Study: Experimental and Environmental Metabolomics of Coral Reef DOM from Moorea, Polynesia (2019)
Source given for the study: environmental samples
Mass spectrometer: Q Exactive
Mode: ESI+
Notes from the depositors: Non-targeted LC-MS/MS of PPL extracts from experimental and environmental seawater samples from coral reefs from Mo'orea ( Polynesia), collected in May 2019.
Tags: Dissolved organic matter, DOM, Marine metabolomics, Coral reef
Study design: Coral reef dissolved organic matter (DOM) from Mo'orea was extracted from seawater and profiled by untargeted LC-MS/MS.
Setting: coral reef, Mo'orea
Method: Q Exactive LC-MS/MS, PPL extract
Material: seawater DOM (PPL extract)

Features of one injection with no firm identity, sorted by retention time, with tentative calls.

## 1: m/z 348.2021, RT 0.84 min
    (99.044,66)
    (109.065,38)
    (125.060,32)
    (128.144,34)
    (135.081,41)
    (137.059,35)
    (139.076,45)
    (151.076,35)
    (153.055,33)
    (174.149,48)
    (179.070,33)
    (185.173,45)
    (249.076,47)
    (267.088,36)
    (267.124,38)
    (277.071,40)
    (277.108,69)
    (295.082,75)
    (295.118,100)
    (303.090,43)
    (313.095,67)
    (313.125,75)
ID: Fragments with one fitting formula: 174.149 C9H20NO2+, 128.144 C8H18N+, 109.065 C7H9O+, 99.044 C5H7O2+. Formula: undetermined. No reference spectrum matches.

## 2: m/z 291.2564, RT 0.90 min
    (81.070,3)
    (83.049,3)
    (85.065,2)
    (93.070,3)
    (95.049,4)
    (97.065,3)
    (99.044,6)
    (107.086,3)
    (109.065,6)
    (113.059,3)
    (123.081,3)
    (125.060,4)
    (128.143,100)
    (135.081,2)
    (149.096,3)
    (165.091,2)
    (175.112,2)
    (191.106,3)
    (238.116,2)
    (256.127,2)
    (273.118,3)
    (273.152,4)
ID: Fragments with one fitting formula: 128.143 C8H18N+. Formula: undetermined. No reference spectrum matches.

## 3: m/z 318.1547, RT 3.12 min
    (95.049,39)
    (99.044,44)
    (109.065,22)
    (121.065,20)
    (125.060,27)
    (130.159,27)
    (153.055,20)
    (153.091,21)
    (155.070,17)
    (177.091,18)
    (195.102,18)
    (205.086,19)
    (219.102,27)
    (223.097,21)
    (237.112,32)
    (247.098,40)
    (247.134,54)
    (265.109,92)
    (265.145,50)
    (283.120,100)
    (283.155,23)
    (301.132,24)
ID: Composition C14H24NO7+; not identified further. Estimated probability 1.00.
Assigned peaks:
  95.049 C6H7O+
  99.044 C5H7O2+
  109.065 C7H9O+
  153.055 C8H9O3+
  155.070 C8H11O3+
  177.091 C11H13O2+
  195.102 C11H15O3+
  205.086 C12H13O3+
  219.102 C13H15O3+ (loss of CH9NO4)
  223.097 C12H15O4+ (loss of C2H9NO3)
  237.112 C13H17O4+ (loss of CH7NO3)

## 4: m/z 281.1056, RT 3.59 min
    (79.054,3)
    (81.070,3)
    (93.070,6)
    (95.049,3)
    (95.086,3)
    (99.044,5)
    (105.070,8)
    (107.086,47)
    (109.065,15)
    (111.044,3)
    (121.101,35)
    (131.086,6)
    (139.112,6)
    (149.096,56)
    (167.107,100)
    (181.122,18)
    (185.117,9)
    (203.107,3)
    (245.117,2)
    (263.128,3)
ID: Tentative formulas, best first: C11H21O6S+ (score 0.88, explains 93%). If right, neutral C11H20O6S, [M+H]+. If C11H21O6S+: fragment formulas: 185.117 C10H17O3+, 181.122 C11H17O2+, 139.112 C9H15O+, 131.086 C10H11+, 109.065 C7H9O+, 107.086 C8H11+, 105.070 C8H9+, 99.044 C5H7O2+, 93.070 C7H9+. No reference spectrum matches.

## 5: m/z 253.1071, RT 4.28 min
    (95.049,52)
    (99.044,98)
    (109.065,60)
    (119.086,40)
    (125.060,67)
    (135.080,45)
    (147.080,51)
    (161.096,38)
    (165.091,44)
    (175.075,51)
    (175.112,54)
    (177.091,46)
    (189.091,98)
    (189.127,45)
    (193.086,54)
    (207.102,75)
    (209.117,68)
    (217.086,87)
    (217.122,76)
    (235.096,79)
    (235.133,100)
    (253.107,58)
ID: Likely formula C13H16O5 ([M+H]+, ion C13H17O5+). Estimated probability 0.83.
Assigned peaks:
  95.049 C6H7O+
  99.044 C5H7O2+
  109.065 C7H9O+
  119.086 C9H11+
  147.080 C10H11O+
  161.096 C11H13O+ (loss of C2H4O4)
  175.075 C11H11O2+ (loss of C2H6O3)
  175.112 C12H15O+ (loss of CH2O4)
  177.091 C11H13O2+ (loss of C2H4O3)
  189.091 C12H13O2+ (loss of CH2O2 + H2O)
  193.086 C11H13O3+ (loss of C2H4O2)
  207.102 C12H15O3+ (loss of CH2O2)
  209.117 C12H17O3+ (loss of CO2)
  217.086 C13H13O3+ (loss of 2 H2O)
  235.096 C13H15O4+ (loss of H2O)
  253.107 C13H17O5+ precursor

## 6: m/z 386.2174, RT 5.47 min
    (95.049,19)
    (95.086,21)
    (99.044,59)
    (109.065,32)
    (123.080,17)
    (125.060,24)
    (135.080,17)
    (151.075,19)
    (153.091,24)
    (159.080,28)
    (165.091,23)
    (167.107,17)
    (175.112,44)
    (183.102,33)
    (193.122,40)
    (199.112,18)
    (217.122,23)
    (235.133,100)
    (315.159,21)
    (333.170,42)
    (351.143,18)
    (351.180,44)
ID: Best ion formula, uncertain: C19H32NO7+. Estimated probability 0.89.
Assigned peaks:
  95.049 C6H7O+
  95.086 C7H11+
  99.044 C5H7O2+
  109.065 C7H9O+
  159.080 C11H11O+
  175.112 C12H15O+
  193.122 C12H17O2+
  199.112 C14H15O+
  235.133 C14H19O3+
  315.159 C19H23O4+ (loss of H9NO3)
  333.170 C19H25O5+ (loss of 2 H2O + NH3)
  351.180 C19H27O6+ (loss of H2O + NH3)

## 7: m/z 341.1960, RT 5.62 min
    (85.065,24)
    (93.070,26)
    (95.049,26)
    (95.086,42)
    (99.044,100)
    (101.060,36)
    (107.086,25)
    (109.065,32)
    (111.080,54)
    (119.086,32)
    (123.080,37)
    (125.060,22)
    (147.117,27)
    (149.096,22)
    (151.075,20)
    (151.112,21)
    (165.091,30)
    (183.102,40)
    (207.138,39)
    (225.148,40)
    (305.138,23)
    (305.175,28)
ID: Best ion formula, uncertain: C18H29O6+. Estimated probability 0.81.
Assigned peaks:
  85.065 C5H9O+
  93.070 C7H9+
  95.049 C6H7O+
  95.086 C7H11+
  99.044 C5H7O2+
  101.060 C5H9O2+
  107.086 C8H11+
  109.065 C7H9O+
  111.080 C7H11O+
  119.086 C9H11+
  147.117 C11H15+
  151.112 C10H15O+
  207.138 C13H19O2+
  225.148 C13H21O3+
  305.175 C18H25O4+ (loss of 2 H2O)

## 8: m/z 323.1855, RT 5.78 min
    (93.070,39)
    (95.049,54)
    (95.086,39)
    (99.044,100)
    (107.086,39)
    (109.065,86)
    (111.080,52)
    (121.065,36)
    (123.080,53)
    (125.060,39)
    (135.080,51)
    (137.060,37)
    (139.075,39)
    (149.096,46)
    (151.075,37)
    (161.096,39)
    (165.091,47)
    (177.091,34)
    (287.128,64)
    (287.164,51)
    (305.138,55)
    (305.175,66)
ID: Composition C18H27O5+; not identified further. This scan alone may not settle the call. Estimated probability 0.97.
Assigned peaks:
  93.070 C7H9+
  95.049 C6H7O+
  95.086 C7H11+
  99.044 C5H7O2+
  107.086 C8H11+
  109.065 C7H9O+
  111.080 C7H11O+
  137.060 C8H9O2+
  161.096 C11H13O+
  177.091 C11H13O2+
  287.164 C18H23O3+ (loss of 2 H2O)
  305.175 C18H25O4+ (loss of H2O)

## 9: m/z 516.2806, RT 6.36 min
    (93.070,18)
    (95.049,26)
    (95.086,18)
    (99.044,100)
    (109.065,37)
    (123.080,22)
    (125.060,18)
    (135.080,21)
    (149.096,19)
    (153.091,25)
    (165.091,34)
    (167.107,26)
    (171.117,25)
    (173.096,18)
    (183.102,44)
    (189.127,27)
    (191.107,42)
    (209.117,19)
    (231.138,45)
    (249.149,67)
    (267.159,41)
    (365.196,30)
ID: Best ion formula, uncertain: C25H42NO10+. Estimated probability 0.54.
Assigned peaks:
  93.070 C7H9+
  95.049 C6H7O+
  95.086 C7H11+
  99.044 C5H7O2+
  109.065 C7H9O+
  171.117 C13H15+
  173.096 C12H13O+
  189.127 C13H17O+
  191.107 C12H15O2+
  209.117 C12H17O3+
  231.138 C15H19O2+
  249.149 C15H21O3+
  267.159 C15H23O4+
  365.196 C20H29O6+

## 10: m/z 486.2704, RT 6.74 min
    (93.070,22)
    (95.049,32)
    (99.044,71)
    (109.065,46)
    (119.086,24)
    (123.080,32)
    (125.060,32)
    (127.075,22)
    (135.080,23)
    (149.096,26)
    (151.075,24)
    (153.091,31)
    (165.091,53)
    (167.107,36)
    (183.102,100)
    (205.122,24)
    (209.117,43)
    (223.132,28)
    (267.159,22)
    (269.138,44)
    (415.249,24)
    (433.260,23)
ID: Best ion formula, uncertain: C24H40NO9+. Estimated probability 0.59.
Assigned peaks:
  93.070 C7H9+
  95.049 C6H7O+
  99.044 C5H7O2+
  109.065 C7H9O+
  119.086 C9H11+
  205.122 C13H17O2+
  209.117 C12H17O3+
  223.132 C13H19O3+
  267.159 C15H23O4+
  269.138 C14H21O5+

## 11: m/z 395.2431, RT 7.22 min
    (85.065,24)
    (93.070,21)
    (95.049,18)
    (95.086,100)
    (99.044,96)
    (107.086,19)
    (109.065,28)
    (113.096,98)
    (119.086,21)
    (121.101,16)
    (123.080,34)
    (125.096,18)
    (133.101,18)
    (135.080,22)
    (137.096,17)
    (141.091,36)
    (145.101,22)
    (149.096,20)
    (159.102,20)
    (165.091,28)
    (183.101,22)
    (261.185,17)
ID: Likely formula C22H34O6 ([M+H]+, ion C22H35O6+). Estimated probability 0.79.
Structure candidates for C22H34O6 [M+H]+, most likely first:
  9-deoxyforskolin, C=CC1(C)CC(=O)C2C(C)(O1)C(OC(C)=O)C(O)C1C(C)(C)CCC(O)C12C, p=20%
  none of these, p=80%
Assigned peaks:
  85.065 C5H9O+
  93.070 C7H9+
  95.049 C6H7O+
  95.086 C7H11+
  99.044 C5H7O2+
  107.086 C8H11+
  109.065 C7H9O+
  113.096 C7H13O+
  119.086 C9H11+
  141.091 C8H13O2+
  159.102 C8H15O3+
  261.185 C17H25O2+

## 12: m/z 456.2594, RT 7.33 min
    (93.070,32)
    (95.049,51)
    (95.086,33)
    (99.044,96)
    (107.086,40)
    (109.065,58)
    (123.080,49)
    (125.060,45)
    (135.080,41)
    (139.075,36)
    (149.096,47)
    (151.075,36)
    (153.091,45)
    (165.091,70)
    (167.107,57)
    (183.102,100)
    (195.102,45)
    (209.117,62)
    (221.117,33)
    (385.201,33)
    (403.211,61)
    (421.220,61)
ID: Likely formula C23H34O8 ([M+NH4]+, ion C23H38NO8+). Estimated probability 0.90.
Assigned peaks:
  93.070 C7H9+
  95.049 C6H7O+
  95.086 C7H11+
  99.044 C5H7O2+
  107.086 C8H11+
  109.065 C7H9O+
  195.102 C11H15O3+
  209.117 C12H17O3+
  221.117 C13H17O3+
  385.201 C23H29O5+ (loss of H9NO3)
  403.211 C23H31O6+ (loss of 2 H2O + NH3)

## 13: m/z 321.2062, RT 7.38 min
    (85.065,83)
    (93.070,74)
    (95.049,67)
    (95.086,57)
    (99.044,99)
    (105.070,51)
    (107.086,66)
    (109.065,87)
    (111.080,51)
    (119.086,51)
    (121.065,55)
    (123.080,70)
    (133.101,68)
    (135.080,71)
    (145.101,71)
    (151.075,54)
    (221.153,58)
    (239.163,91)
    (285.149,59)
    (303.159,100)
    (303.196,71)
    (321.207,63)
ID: Composition C19H29O4+; not identified further. Estimated probability 1.00.
Assigned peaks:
  85.065 C5H9O+
  93.070 C7H9+
  95.049 C6H7O+
  95.086 C7H11+
  99.044 C5H7O2+
  105.070 C8H9+
  107.086 C8H11+
  109.065 C7H9O+
  111.080 C7H11O+
  119.086 C9H11+
  221.153 C14H21O2+
  239.163 C14H23O3+ (loss of C5H6O)
  303.196 C19H27O3+ (loss of H2O)
  321.207 C19H29O4+ precursor

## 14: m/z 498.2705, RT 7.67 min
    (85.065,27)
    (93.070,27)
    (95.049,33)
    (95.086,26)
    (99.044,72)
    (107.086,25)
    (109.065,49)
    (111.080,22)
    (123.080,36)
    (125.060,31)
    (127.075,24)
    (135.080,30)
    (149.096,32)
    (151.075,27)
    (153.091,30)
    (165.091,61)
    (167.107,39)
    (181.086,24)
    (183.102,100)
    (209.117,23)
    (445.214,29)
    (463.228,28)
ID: Best ion formula, uncertain: C25H40NO9+. Estimated probability 0.84.
Assigned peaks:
  85.065 C5H9O+
  93.070 C7H9+
  95.049 C6H7O+
  95.086 C7H11+
  99.044 C5H7O2+
  107.086 C8H11+
  109.065 C7H9O+
  111.080 C7H11O+
  181.086 C10H13O3+
  209.117 C12H17O3+

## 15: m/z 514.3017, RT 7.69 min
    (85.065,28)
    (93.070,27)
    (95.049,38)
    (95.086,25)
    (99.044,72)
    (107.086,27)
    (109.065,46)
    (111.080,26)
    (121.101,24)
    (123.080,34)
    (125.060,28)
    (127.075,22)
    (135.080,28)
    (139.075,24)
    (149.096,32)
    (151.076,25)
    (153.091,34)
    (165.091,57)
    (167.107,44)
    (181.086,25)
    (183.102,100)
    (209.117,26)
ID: Likely formula C26H40O9 ([M+NH4]+, ion C26H44NO9+). Estimated probability 0.87.
Assigned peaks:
  85.065 C5H9O+
  93.070 C7H9+
  95.049 C6H7O+
  95.086 C7H11+
  99.044 C5H7O2+
  107.086 C8H11+
  109.065 C7H9O+
  111.080 C7H11O+
  181.086 C10H13O3+
  209.117 C12H17O3+

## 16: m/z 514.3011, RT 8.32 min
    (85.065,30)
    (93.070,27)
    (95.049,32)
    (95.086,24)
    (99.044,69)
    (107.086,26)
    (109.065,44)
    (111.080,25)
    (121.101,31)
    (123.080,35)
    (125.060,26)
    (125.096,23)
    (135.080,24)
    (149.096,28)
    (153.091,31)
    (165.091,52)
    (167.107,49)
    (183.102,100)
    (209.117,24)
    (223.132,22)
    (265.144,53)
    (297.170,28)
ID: Likely formula C26H40O9 ([M+NH4]+, ion C26H44NO9+). Estimated probability 0.87.
Assigned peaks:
  85.065 C5H9O+
  93.070 C7H9+
  95.049 C6H7O+
  95.086 C7H11+
  99.044 C5H7O2+
  107.086 C8H11+
  109.065 C7H9O+
  111.080 C7H11O+
  209.117 C12H17O3+
  223.132 C13H19O3+
  265.144 C15H21O4+
  297.170 C16H25O5+

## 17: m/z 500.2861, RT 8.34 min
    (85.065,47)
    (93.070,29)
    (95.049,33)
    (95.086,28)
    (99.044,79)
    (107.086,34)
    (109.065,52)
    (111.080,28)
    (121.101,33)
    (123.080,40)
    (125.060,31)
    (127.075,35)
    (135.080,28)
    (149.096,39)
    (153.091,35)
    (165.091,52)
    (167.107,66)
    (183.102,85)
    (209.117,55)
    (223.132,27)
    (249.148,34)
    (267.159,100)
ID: Best ion formula, uncertain: C25H42NO9+. This ion alone may not settle the call. Estimated probability 0.81.
Assigned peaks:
  85.065 C5H9O+
  93.070 C7H9+
  95.049 C6H7O+
  95.086 C7H11+
  99.044 C5H7O2+
  107.086 C8H11+
  109.065 C7H9O+
  111.080 C7H11O+
  209.117 C12H17O3+
  223.132 C13H19O3+
  249.148 C15H21O3+
  267.159 C15H23O4+

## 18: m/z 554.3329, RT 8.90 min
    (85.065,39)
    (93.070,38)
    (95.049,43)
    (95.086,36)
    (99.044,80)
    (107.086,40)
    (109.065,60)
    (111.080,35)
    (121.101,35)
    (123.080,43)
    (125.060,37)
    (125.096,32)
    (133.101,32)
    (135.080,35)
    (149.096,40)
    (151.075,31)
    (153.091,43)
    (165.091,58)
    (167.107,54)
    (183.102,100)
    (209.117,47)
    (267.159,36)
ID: Likely formula C29H44O9 ([M+NH4]+, ion C29H48NO9+). Estimated probability 0.84.
Assigned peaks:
  85.065 C5H9O+
  93.070 C7H9+
  95.049 C6H7O+
  95.086 C7H11+
  99.044 C5H7O2+
  107.086 C8H11+
  109.065 C7H9O+
  111.080 C7H11O+
  209.117 C12H17O3+
  267.159 C15H23O4+

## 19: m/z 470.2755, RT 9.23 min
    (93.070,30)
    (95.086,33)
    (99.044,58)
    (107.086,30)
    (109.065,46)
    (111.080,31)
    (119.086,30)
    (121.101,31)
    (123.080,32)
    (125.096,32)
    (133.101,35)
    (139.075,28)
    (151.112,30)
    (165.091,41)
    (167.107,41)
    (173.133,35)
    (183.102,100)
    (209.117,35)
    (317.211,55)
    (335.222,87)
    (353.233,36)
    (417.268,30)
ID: Likely formula C24H36O8 ([M+NH4]+, ion C24H40NO8+). Estimated probability 0.76.
Assigned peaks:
  93.070 C7H9+
  95.086 C7H11+
  99.044 C5H7O2+
  107.086 C8H11+
  109.065 C7H9O+
  111.080 C7H11O+
  119.086 C9H11+
  151.112 C10H15O+
  173.133 C13H17+
  209.117 C12H17O3+
  317.211 C20H29O3+
  335.222 C20H31O4+
  353.233 C20H33O5+

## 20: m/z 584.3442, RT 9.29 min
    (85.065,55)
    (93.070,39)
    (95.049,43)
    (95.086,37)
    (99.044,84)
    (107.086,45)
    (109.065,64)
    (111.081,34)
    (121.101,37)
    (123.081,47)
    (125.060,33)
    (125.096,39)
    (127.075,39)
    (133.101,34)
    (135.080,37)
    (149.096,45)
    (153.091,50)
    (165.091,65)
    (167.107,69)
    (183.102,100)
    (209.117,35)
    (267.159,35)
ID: Fragments with one fitting formula: 111.081 C7H11O+, 109.065 C7H9O+, 107.086 C8H11+, 99.044 C5H7O2+, 95.086 C7H11+, 95.049 C6H7O+, 93.070 C7H9+, 85.065 C5H9O+. Tentative formulas, best first: C30H50NO10+ (score 0.28, explains 100%). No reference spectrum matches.

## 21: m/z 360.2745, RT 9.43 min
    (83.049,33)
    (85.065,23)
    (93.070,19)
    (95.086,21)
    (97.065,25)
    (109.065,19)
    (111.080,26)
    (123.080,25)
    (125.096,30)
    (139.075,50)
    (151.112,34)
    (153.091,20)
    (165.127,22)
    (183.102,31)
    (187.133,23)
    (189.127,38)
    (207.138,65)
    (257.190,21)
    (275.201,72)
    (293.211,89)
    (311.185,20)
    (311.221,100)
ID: Likely formula C19H34O5 ([M+NH4]+, ion C19H38NO5+). Estimated probability 0.95.
Assigned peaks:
  83.049 C5H7O+
  85.065 C5H9O+
  93.070 C7H9+
  95.086 C7H11+
  97.065 C6H9O+
  109.065 C7H9O+
  111.080 C7H11O+
  151.112 C10H15O+
  165.127 C11H17O+
  187.133 C10H19O3+
  189.127 C13H17O+
  257.190 C18H25O+
  275.201 C18H27O2+ (loss of CH11NO3)
  293.211 C18H29O3+ (loss of CH9NO2)

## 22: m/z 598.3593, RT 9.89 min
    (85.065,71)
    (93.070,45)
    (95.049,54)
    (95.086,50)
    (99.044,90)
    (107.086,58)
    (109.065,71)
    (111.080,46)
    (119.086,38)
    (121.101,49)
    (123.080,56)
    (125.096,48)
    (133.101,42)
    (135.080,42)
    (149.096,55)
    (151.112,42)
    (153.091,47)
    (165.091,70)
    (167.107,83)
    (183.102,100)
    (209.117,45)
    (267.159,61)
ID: Tentative formulas, best first: C31H52NO10+ (score 0.76, explains 100%). If right, neutral C31H48O10, [M+NH4]+. If C31H52NO10+: fragments: 267.159 C15H23O4+, 209.117 C12H17O3+, 151.112 C10H15O+, 119.086 C9H11+, 111.080 C7H11O+, 109.065 C7H9O+, 107.086 C8H11+, 99.044 C5H7O2+, 95.086 C7H11+, 95.049 C6H7O+, 93.070 C7H9+, 85.065 C5H9O+. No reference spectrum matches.
